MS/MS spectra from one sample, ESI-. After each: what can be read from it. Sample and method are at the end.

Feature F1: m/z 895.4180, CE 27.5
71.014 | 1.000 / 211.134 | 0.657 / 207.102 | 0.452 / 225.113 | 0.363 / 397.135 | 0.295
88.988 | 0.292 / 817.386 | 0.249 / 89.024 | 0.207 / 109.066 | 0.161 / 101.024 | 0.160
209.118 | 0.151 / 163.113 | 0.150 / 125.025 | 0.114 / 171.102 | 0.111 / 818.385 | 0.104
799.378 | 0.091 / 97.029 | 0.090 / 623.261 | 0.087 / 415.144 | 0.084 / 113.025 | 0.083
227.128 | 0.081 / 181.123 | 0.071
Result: By mass alone: 163.113 C11H15O-, 125.025 C6H5O3-, 113.025 C5H5O3-, 109.066 C7H9O-, 101.024 C4H5O3-, 97.029 C5H5O2-, 89.024 C3H5O3-, 71.014 C3H3O2-.

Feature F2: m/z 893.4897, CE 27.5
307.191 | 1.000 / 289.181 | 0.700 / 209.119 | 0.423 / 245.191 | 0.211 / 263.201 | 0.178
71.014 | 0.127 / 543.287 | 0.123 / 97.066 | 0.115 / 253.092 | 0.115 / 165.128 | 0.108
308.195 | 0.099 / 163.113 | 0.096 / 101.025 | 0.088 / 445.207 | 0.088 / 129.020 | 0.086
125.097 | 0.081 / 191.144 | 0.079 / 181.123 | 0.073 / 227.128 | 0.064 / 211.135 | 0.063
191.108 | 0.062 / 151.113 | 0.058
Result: By mass alone: 165.128 C11H17O-, 163.113 C11H15O-, 151.113 C10H15O-, 129.020 C5H5O4-, 125.097 C8H13O-, 101.025 C4H5O3-, 97.066 C6H9O-, 71.014 C3H3O2-.

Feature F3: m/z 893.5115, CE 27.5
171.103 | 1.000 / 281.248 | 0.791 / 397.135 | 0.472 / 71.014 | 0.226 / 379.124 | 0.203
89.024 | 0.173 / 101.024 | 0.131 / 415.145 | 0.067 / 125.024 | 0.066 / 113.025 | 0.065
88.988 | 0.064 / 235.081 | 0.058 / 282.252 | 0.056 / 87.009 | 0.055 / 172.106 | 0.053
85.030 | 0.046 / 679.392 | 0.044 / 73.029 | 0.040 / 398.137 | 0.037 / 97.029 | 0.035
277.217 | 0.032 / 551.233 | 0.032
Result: Best ion formula, uncertain: C44H77O18-. Confidence 0.77.
Peak formulas, by exact mass: 71.014 = C3H3O2-; 73.029 = C3H5O2-; 85.030 = C4H5O2-; 87.009 = C3H3O3-; 88.988 = C2HO4-; 89.024 = C3H5O3-; 101.024 = C4H5O3-; 113.025 = C5H5O3-; 125.024 = C6H5O3-; 171.103 = C9H15O3-; 281.248 = C18H33O2-; 379.124 = C15H23O11-; 397.135 = C15H25O12-; 415.145 = C15H27O13-; 679.392 = C33H59O14-

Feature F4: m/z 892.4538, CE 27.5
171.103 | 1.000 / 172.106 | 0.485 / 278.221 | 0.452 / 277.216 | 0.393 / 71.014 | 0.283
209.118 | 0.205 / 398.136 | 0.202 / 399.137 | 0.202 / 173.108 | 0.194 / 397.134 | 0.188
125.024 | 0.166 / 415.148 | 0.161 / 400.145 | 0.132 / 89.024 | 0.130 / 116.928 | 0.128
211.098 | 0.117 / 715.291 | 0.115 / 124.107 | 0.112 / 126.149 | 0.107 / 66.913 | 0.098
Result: By mass alone: 171.103 C9H15O3-, 89.024 C3H5O3-, 71.014 C3H3O2-.

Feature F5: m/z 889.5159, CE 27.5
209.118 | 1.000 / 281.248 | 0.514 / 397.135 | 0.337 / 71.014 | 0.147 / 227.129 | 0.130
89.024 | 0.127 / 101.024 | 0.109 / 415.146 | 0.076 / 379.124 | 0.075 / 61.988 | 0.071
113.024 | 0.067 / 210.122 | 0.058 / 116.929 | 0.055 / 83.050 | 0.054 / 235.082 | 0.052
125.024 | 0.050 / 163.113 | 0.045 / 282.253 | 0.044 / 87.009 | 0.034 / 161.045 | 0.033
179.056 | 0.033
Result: Best ion formula, uncertain: C45H77O17-. Confidence 0.54.
Peak formulas, by exact mass: 71.014 = C3H3O2-; 83.050 = C5H7O-; 89.024 = C3H5O3-; 101.024 = C4H5O3-; 113.024 = C5H5O3-; 125.024 = C6H5O3-; 163.113 = C11H15O-; 209.118 = C12H17O3-; 227.129 = C12H19O4-; 235.082 = C9H15O7-; 281.248 = C18H33O2-; 397.135 = C15H25O12-; 415.146 = C15H27O13-

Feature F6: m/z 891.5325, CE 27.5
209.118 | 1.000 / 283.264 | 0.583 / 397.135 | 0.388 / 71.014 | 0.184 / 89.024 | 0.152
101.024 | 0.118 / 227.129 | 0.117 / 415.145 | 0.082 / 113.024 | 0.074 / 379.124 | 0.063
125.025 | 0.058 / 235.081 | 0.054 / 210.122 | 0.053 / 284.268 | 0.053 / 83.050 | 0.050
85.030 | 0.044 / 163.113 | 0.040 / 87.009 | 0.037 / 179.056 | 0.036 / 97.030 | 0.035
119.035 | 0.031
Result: By mass alone: 125.025 C6H5O3-, 113.024 C5H5O3-, 101.024 C4H5O3-, 89.024 C3H5O3-, 71.014 C3H3O2-.

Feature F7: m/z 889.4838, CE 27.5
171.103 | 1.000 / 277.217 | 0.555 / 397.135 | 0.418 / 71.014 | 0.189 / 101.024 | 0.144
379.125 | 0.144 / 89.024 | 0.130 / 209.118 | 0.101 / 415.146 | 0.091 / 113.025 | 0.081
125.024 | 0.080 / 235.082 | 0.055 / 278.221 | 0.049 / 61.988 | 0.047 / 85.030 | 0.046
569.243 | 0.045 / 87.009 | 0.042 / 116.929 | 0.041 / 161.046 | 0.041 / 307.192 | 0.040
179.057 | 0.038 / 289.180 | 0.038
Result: Best ion formula, uncertain: C44H73O18-. Confidence 0.64.
Peak formulas, by exact mass: 71.014 = C3H3O2-; 85.030 = C4H5O2-; 87.009 = C3H3O3-; 89.024 = C3H5O3-; 101.024 = C4H5O3-; 113.025 = C5H5O3-; 125.024 = C6H5O3-; 161.046 = C6H9O5-; 171.103 = C9H15O3-; 209.118 = C12H17O3-; 235.082 = C9H15O7-; 277.217 = C18H29O2-; 307.192 = C18H27O4-; 379.125 = C15H23O11-; 397.135 = C15H25O12-; 415.146 = C15H27O13-

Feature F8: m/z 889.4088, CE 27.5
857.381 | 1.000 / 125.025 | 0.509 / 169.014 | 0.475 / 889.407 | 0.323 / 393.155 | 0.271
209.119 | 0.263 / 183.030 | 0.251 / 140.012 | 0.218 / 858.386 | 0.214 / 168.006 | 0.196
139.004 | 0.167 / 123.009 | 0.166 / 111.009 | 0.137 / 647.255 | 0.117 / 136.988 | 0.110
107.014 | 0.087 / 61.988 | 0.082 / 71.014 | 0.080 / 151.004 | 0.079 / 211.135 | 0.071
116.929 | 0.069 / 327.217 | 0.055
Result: By mass alone: 125.025 C6H5O3-, 111.009 C5H3O3-, 71.014 C3H3O2-.

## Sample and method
Organism listed for the study: Toxicodendron succedaneum
MS platform: Q Exactive
Project: Reference metabolome of Toxicodendron succedaneum, several tissues, redundant spectra removed
